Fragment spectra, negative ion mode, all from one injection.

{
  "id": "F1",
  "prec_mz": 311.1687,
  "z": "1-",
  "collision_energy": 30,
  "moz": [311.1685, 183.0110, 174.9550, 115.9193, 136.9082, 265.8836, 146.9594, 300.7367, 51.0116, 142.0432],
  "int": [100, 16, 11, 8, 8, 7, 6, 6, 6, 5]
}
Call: Tentative composition C17H27O3S-. This spectrum alone may not be enough to confirm it. Retention 53.3 min.

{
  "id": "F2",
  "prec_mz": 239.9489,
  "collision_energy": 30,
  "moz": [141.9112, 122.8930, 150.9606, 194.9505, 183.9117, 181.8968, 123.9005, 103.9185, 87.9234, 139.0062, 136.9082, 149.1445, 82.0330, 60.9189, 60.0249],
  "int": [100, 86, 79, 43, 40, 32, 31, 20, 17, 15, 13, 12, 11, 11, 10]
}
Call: Reads as inorganic or metal-containing ion. Confidence 0.80. Retention 54.2 min.

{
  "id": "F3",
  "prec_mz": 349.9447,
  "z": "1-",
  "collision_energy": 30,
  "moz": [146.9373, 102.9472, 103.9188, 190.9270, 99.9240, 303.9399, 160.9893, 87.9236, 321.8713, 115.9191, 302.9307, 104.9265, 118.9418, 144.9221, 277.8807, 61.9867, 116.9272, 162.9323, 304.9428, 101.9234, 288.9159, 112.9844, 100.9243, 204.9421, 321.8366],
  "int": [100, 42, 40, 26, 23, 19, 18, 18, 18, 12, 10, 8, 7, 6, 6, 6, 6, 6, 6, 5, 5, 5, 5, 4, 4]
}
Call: Reads as inorganic or metal-containing ion. Confidence 0.80. Retention 54.5 min.

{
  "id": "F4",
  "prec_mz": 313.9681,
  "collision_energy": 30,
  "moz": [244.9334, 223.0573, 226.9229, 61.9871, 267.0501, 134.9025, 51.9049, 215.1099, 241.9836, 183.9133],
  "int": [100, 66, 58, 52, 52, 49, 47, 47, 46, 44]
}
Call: Reads as inorganic or metal-containing ion. Confidence 0.65. Retention 54.3 min.

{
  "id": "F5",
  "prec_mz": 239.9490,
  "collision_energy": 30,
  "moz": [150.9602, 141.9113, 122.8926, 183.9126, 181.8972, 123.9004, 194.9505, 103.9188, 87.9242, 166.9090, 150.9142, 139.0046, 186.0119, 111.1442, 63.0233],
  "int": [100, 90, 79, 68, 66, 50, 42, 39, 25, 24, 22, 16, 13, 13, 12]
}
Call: Reads as inorganic or metal-containing ion. Confidence 0.80. Retention 53.3 min.

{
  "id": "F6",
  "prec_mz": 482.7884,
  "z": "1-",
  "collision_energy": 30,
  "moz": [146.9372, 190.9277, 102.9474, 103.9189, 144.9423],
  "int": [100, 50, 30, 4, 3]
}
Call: Reads as inorganic or metal-containing ion. Confidence 0.80. Retention 53.9 min.

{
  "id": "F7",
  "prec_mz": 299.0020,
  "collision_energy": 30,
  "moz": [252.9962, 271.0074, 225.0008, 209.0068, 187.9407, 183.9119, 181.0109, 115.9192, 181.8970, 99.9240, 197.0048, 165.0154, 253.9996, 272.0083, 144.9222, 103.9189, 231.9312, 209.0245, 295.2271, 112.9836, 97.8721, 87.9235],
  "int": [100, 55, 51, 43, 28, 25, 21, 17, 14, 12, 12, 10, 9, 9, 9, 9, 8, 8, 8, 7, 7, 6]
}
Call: Neutral losses: CO to 271.0074, CH2O2 to 252.9962. No confident formula. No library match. Retention 52.7 min.

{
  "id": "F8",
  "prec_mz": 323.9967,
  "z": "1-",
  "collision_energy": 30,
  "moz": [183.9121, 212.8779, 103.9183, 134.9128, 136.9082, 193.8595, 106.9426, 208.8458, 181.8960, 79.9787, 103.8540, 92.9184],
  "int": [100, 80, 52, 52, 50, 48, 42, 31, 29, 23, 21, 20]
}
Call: Reads as inorganic or metal-containing ion. Confidence 0.80. Retention 53.3 min.

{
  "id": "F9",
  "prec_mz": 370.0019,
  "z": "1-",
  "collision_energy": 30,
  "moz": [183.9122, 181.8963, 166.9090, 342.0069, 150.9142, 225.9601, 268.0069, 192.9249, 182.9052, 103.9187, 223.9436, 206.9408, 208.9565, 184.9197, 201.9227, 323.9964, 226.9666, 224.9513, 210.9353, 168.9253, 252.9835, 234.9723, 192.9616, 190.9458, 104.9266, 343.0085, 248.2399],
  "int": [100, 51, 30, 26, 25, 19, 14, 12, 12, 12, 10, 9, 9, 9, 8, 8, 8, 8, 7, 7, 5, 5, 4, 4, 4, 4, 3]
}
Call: Reads as inorganic or metal-containing ion. Confidence 0.80. Retention 53.0 min.

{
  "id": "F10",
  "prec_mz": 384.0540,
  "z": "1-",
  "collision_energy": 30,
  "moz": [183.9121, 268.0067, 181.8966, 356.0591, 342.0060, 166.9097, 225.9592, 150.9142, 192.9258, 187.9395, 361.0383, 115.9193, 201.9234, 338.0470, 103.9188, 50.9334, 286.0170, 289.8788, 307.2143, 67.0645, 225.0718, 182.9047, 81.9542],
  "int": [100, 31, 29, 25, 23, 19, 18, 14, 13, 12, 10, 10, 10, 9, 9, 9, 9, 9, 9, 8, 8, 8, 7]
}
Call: Reads as inorganic or metal-containing ion. Confidence 0.80. Retention 54.2 min.

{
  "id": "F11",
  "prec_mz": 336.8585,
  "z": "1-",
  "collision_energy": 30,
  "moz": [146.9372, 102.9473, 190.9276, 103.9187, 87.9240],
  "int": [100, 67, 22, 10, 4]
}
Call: Reads as inorganic or metal-containing ion. Confidence 0.80. Retention 54.2 min.

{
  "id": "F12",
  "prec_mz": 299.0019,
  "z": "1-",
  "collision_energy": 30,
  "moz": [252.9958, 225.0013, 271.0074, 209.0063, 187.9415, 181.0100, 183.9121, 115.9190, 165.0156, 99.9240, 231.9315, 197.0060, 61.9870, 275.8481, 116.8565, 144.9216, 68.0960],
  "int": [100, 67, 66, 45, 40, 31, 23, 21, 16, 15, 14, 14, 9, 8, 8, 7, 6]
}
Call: Neutral losses: CO to 271.0074, C2H2O3 to 225.0013. No confident formula. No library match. Retention 54.5 min.

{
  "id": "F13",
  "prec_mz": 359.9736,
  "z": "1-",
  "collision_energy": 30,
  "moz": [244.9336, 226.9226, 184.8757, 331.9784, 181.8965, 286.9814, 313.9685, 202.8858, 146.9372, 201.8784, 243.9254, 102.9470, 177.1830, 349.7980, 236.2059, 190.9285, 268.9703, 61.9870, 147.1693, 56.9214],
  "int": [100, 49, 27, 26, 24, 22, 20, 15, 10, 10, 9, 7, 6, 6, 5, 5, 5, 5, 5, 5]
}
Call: Reads as inorganic or metal-containing ion. Confidence 0.80. Retention 53.4 min.

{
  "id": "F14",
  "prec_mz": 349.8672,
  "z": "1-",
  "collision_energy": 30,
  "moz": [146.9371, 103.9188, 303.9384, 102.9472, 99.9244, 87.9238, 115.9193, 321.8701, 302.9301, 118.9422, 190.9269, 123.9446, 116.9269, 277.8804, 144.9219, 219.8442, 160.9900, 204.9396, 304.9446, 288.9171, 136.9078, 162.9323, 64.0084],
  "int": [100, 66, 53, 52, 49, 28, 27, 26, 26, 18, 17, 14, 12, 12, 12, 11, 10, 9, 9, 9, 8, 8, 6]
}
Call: Reads as inorganic or metal-containing ion. Confidence 0.80. The spectrum may be mixed. Retention 54.8 min.

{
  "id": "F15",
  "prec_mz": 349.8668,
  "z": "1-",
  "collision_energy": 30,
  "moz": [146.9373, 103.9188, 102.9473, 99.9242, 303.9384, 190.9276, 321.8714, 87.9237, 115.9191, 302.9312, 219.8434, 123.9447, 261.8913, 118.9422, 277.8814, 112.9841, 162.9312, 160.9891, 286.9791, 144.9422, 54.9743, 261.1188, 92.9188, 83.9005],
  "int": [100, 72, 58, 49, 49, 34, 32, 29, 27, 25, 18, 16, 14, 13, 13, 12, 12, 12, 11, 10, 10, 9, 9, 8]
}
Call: Reads as inorganic or metal-containing ion. Confidence 0.80. Retention 53.3 min.

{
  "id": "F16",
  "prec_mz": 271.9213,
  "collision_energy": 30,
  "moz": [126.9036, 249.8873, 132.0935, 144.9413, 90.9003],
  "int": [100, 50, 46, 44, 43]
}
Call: Reads as inorganic or metal-containing ion. Confidence 0.65. Retention 54.5 min.

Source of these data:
Organism listed for the study: Reticulitermes speratus
MS platform: Q Exactive
This injection: tissue: Secondary queen midgut content; isolate: SQMC_MT552; sex: female; organism: Reticulitermes speratus
Repository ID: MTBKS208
